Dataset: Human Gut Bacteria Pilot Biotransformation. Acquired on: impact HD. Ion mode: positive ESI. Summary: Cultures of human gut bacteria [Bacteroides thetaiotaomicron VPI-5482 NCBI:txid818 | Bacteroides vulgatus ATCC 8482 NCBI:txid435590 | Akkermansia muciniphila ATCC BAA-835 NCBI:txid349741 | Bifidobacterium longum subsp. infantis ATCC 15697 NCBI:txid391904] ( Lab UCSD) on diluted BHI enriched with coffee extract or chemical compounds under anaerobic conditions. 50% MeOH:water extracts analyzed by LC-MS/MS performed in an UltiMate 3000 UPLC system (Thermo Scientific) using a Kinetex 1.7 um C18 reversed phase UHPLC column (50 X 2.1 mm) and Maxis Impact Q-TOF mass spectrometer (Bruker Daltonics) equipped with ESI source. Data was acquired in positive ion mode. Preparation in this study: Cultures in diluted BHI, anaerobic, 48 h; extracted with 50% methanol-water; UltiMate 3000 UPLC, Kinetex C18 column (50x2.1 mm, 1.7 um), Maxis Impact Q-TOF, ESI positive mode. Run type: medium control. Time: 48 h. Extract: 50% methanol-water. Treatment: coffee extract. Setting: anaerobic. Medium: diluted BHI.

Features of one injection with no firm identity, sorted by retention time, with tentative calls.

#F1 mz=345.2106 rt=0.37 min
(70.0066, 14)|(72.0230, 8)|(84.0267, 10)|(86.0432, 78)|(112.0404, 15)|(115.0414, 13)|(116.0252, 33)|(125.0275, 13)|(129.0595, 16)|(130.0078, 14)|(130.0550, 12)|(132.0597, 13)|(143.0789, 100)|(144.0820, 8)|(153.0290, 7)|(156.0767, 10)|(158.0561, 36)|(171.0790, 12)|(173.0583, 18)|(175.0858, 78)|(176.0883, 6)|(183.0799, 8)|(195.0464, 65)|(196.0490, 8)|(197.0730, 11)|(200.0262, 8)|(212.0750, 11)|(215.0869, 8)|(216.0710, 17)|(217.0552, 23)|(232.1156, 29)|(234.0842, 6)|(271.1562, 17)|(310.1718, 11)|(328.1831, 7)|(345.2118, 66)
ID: Losses from the precursor: H2O + NH3 to 310.1718. Formula: undetermined. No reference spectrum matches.

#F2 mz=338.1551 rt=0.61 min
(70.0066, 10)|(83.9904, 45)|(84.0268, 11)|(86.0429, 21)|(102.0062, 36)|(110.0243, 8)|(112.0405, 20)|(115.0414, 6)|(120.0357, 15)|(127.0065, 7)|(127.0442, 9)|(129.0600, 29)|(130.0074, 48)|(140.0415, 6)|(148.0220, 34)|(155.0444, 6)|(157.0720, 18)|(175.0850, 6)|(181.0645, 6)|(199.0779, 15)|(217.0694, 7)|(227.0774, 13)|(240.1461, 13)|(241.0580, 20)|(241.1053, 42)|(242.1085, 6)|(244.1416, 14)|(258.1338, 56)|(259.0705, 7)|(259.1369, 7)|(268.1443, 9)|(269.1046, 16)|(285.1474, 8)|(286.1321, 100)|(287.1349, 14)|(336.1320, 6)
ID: By mass alone: 110.0243 C5H4NO2+. Formula: undetermined. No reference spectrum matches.

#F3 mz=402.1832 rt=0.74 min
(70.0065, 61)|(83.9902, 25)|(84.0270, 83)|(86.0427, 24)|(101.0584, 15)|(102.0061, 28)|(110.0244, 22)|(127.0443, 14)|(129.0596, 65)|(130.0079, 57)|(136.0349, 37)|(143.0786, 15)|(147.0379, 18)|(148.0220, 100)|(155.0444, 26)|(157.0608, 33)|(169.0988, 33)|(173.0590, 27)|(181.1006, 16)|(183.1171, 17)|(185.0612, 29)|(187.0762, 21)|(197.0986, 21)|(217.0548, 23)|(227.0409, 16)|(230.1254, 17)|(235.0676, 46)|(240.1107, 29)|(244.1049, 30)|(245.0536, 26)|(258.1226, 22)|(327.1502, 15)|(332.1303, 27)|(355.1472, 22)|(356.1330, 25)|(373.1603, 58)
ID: Losses from the precursor: C2H5NO2 to 327.1502. By mass alone: 157.0608 C6H9N2O3+, 155.0444 C6H7N2O3+, 110.0244 C5H4NO2+. Formula: undetermined. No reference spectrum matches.

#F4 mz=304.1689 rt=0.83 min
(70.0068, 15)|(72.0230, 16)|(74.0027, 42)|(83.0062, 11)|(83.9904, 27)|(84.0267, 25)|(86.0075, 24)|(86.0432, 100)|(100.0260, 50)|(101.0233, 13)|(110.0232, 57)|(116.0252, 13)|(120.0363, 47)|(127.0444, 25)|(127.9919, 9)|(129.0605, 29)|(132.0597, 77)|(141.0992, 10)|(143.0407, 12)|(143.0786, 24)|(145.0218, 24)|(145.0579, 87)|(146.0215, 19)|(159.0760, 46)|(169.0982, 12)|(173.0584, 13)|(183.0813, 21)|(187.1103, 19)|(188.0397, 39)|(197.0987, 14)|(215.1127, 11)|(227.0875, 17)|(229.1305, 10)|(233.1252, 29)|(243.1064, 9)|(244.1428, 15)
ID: By mass alone: 159.0760 C6H11N2O3+, 101.0233 C4H5O3+. Formula: undetermined. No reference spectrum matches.

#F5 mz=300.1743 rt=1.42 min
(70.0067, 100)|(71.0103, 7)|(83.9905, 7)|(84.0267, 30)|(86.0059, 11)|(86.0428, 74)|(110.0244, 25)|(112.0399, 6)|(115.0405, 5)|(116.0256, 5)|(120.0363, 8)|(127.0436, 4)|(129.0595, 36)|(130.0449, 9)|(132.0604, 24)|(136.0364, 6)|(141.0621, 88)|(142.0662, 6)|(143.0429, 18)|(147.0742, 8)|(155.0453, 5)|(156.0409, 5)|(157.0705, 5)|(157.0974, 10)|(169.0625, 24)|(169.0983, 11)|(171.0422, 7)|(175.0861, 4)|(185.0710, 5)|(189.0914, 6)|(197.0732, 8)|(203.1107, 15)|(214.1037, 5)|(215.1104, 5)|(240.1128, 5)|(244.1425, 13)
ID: By mass alone: 112.0399 C5H6NO2+, 110.0244 C5H4NO2+. Formula: undetermined. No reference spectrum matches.

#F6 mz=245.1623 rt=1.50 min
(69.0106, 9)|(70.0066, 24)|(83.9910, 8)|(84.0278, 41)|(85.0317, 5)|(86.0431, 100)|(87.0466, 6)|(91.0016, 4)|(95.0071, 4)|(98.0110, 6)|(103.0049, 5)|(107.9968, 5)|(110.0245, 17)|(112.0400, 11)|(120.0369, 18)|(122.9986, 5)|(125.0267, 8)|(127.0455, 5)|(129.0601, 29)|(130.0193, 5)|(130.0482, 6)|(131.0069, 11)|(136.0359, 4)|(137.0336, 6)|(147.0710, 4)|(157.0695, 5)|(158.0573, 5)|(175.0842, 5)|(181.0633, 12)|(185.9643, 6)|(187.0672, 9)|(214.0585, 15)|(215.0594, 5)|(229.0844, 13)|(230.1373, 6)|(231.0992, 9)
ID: By mass alone: 112.0400 C5H6NO2+. Formula: undetermined. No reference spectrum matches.

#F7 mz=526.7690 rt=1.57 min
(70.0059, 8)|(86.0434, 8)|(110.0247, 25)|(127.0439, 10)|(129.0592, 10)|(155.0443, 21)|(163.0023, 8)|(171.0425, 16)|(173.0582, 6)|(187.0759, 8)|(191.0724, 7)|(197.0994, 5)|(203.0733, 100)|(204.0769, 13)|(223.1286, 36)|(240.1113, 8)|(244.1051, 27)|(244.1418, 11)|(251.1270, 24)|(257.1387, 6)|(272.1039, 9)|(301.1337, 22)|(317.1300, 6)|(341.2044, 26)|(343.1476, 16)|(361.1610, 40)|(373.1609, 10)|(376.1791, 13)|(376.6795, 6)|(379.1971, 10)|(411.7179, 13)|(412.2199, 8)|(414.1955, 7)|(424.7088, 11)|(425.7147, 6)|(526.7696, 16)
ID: By mass alone: 155.0443 C6H7N2O3+, 110.0247 C5H4NO2+. Formula: undetermined. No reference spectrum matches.

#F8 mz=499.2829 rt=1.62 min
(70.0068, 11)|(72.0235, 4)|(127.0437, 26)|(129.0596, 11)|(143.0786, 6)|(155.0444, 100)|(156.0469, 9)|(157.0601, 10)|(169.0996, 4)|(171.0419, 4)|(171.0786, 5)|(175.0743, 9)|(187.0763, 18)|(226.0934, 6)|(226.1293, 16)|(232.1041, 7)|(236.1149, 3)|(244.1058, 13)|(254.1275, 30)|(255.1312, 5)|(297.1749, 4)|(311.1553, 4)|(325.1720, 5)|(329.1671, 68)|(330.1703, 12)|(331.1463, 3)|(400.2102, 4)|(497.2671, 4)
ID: By mass alone: 157.0601 C6H9N2O3+, 155.0444 C6H7N2O3+. Formula: undetermined. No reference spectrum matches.
